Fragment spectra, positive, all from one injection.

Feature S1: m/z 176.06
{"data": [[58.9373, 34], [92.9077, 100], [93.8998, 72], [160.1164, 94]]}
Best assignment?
Reads as inorganic or metal-containing ion. A better scan would help confirm this. RT 16.3 min.

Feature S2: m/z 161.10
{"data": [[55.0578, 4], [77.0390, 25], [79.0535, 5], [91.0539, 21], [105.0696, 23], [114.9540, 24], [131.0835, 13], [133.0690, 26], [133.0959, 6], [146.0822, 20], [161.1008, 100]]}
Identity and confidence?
Not annotated. RT 16.3 min.

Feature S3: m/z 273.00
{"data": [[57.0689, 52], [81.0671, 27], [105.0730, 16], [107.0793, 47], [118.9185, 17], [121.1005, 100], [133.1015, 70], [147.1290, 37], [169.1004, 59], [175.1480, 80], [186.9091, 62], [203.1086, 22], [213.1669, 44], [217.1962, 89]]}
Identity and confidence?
Reads as inorganic or metal-containing ion. A better scan would help confirm this. RT 16.3 min.

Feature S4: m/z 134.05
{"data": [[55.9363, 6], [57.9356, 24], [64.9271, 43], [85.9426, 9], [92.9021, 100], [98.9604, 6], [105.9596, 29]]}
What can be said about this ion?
Reads as inorganic or metal-containing ion. RT 16.3 min.

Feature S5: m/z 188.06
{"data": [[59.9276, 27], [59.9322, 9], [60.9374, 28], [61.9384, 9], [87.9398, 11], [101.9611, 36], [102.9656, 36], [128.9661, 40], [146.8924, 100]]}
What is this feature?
Reads as inorganic or metal-containing ion. RT 16.3 min.

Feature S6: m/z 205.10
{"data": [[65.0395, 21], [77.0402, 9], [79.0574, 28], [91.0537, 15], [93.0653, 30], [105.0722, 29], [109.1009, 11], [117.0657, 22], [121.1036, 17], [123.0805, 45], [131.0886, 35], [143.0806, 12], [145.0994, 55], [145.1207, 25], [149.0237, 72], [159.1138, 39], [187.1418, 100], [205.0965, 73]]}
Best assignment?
Low-mass fragments fit 117.0657 C4H9N2O2+, 109.1009 C8H13+. RT 16.3 min.

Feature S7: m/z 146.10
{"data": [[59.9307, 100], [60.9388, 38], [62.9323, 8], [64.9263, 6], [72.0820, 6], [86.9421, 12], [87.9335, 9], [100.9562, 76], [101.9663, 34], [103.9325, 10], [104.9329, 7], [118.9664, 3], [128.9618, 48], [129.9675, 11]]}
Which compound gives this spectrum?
Reads as inorganic or metal-containing ion. RT 16.3 min.

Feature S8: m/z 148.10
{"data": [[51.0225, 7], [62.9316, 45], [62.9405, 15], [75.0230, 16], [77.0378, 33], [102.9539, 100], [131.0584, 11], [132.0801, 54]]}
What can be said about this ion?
Reads as inorganic or metal-containing ion. A better scan would help confirm this. RT 16.3 min.

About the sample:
Source: Mus musculus
MS platform: ABI Sciex 5600 TripleTOF
Study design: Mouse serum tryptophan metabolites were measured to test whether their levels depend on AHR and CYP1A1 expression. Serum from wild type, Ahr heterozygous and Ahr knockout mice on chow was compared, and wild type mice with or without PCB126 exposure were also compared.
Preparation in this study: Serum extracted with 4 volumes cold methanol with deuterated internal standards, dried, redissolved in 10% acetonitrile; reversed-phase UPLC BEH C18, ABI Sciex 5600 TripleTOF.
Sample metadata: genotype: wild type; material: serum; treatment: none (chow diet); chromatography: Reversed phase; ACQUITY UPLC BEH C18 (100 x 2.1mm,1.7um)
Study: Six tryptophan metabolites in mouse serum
